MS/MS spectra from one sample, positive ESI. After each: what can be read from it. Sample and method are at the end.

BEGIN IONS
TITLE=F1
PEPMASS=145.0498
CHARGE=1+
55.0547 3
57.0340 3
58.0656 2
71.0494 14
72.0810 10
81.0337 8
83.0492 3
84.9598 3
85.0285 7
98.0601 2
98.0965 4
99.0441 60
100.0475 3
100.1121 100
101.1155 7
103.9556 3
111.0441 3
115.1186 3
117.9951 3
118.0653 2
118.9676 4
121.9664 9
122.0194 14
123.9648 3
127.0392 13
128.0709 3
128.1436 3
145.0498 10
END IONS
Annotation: Composition C6H9O4+; not identified further. Much of the strong signal is not assigned to this ion. RT 3 s.

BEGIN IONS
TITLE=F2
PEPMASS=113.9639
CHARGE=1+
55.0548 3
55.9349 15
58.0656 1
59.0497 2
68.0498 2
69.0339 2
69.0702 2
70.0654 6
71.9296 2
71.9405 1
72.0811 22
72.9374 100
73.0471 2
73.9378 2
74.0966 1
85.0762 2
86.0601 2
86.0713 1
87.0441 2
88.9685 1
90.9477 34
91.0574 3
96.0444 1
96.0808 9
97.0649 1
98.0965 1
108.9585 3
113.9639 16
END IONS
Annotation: Probably not a sample metabolite as such: iron adduct ion, FeC2H4NO+. Estimated probability 0.97. RT 4 s.

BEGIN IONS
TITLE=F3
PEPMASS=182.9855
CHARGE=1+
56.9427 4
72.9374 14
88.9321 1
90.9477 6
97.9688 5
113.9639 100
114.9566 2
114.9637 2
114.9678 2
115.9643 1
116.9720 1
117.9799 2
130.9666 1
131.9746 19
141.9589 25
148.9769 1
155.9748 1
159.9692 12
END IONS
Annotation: Reads as inorganic or metal-containing ion. Estimated probability 0.80. RT 4 s.

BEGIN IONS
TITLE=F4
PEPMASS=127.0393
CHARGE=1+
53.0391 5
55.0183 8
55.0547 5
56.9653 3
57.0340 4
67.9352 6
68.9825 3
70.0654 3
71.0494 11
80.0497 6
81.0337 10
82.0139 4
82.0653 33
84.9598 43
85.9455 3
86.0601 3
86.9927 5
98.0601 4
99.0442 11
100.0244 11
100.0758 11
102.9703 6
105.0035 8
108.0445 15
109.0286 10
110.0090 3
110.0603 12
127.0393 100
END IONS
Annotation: Best ion formula, uncertain: C6H7O3+. A better scan would help confirm this. RT 6 s.

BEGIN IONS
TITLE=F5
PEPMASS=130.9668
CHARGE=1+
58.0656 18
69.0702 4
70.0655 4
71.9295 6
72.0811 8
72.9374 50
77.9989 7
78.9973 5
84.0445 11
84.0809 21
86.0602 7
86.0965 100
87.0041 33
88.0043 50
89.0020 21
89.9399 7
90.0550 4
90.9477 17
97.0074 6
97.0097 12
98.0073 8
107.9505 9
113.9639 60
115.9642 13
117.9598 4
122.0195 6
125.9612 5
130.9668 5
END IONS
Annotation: Probably not a sample metabolite as such: iron adduct ion, FeC2H5NO2+. A better scan would help confirm this. Estimated probability 0.95. RT 15 s.

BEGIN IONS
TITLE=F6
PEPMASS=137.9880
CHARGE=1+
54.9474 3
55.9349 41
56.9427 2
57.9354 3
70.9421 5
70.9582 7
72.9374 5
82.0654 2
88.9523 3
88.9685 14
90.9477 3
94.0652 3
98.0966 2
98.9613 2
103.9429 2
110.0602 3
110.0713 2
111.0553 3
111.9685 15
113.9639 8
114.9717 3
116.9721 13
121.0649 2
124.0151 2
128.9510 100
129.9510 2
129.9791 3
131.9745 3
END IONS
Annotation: Reads as inorganic or metal-containing ion. Estimated probability 0.80. RT 17 s.

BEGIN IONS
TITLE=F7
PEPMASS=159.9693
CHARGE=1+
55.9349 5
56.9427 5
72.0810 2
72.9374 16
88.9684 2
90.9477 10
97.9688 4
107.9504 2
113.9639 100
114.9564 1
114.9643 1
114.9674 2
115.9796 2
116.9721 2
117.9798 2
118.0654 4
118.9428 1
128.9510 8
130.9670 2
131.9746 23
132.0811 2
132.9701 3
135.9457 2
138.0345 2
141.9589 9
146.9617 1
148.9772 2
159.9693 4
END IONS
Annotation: Reads as inorganic or metal-containing ion. Estimated probability 0.80. RT 18 s.

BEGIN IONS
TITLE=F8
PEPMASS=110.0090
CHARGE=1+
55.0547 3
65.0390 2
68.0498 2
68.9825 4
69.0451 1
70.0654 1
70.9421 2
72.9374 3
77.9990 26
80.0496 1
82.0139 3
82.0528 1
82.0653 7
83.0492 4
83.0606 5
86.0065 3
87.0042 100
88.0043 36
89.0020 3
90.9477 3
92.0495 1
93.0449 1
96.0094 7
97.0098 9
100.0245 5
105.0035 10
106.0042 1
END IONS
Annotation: Probably not a sample metabolite as such: magnesium adduct ion, MgC3H4NO2+. A better scan would help confirm this. Estimated probability 0.92. RT 18 s.

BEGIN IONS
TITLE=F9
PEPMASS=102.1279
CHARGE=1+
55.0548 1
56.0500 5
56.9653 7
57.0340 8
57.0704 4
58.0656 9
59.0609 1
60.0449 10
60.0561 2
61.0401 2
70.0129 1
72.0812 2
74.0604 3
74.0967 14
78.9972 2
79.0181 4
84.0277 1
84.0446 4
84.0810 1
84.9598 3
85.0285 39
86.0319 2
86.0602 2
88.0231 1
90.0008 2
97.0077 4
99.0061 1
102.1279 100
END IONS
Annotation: Ion C6H16N+, likely [M+H]+ of C6H15N; structure open. RT 19 s.

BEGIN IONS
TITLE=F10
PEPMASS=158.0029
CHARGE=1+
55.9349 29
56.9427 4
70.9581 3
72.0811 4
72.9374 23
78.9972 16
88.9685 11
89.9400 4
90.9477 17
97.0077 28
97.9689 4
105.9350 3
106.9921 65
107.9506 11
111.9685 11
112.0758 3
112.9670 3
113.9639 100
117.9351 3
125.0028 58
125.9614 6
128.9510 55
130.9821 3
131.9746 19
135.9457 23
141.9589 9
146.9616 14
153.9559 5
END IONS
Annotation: Reads as inorganic or metal-containing ion. Estimated probability 0.80. RT 19 s.

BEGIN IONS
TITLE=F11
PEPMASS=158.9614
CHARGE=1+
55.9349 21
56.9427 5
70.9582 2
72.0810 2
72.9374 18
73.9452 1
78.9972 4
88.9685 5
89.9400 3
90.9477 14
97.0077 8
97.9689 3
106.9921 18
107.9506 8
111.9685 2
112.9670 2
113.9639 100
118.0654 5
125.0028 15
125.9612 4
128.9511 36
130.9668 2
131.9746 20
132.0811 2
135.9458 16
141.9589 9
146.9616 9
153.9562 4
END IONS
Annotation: Reads as inorganic or metal-containing ion. Estimated probability 0.80. RT 20 s.

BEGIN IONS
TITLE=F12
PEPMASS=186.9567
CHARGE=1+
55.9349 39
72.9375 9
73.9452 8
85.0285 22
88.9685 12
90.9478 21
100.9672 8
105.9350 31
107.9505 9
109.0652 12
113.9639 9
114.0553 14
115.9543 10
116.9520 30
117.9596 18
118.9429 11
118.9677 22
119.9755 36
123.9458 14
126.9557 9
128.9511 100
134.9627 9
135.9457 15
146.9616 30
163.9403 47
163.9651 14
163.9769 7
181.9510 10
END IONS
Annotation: Reads as inorganic or metal-containing ion. Estimated probability 0.80. RT 20 s.

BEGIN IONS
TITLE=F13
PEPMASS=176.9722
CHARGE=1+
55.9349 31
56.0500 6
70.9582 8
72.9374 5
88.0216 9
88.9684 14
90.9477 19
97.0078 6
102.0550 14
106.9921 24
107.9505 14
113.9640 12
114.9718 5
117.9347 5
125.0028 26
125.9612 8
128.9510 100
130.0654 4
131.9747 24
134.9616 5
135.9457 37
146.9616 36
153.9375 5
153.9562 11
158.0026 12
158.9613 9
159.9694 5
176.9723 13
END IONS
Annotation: Reads as inorganic or metal-containing ion. Estimated probability 0.80. RT 21 s.

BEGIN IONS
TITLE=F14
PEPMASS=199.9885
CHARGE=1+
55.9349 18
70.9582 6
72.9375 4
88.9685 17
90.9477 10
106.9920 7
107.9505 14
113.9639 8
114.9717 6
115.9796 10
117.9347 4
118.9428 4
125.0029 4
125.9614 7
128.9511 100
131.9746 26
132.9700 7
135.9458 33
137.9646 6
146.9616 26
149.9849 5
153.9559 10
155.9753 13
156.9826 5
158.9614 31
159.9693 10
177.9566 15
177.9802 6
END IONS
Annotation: Reads as inorganic or metal-containing ion. Estimated probability 0.80. RT 21 s.

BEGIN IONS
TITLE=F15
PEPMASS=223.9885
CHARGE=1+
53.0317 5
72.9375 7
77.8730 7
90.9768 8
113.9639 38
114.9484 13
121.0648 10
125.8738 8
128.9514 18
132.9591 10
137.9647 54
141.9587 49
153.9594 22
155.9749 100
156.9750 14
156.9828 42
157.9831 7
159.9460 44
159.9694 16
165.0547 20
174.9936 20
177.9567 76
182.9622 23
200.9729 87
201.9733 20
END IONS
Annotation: Reads as inorganic or metal-containing ion. Estimated probability 0.80. RT 22 s.

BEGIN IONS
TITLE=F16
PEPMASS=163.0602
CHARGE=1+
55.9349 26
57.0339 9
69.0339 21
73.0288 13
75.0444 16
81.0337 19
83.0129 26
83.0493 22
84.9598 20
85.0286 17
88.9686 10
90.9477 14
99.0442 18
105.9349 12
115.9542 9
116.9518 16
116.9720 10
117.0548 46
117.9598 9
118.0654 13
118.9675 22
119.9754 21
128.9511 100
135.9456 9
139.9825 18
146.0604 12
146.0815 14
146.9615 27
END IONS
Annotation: Best ion formula, uncertain: C6H11O5+. Much of the strong signal is not assigned to this ion. RT 22 s.

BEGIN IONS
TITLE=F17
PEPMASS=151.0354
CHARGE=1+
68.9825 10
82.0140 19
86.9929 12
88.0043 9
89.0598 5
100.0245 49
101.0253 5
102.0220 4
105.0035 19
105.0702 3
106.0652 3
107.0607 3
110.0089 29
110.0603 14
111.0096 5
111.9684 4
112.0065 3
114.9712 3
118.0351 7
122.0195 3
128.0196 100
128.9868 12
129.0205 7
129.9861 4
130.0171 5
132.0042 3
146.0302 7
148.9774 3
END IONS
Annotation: Probably not a sample metabolite as such: magnesium adduct ion, MgC5H7N2O2+. Estimated probability 0.79. RT 23 s.

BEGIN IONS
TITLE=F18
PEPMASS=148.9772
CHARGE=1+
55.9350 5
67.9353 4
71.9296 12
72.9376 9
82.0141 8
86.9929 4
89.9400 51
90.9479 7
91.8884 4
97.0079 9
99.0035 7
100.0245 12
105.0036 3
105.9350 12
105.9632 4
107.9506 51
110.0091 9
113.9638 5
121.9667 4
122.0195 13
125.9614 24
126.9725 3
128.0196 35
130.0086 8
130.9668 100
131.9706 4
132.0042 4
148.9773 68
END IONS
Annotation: Reads as inorganic or metal-containing ion. Estimated probability 0.80. RT 24 s.

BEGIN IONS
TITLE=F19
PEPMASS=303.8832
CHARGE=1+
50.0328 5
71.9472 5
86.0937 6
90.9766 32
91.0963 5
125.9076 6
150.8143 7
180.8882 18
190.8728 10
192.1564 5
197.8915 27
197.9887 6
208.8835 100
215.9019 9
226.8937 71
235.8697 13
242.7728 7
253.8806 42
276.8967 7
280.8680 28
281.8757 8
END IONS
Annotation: Reads as inorganic or metal-containing ion. Estimated probability 0.80. RT 24 s.

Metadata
MS platform: Q Exactive
Study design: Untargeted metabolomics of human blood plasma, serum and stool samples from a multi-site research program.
Run type: standard
Title: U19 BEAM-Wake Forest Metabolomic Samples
Keywords: Serum, Plasma, Fecal
Accession: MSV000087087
